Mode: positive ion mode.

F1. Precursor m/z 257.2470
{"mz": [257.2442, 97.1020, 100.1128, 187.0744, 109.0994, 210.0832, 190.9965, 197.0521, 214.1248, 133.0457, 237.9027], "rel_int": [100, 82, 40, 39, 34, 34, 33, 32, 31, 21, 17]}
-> Fragments with one fitting formula: 97.1020 C7H13+. Formula: undetermined. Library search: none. Observed at 6.9 min.

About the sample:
Sample origin: Homo sapiens
Mass spectrometer: maXis
Study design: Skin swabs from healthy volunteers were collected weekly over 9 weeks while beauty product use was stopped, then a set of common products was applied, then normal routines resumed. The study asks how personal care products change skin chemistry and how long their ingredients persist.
Clinical group: healthy
Time: week 0
Material: skin swab, Face
Method: C18 positive ESI, maXis Q-TOF
Treatment: personal products before study
Data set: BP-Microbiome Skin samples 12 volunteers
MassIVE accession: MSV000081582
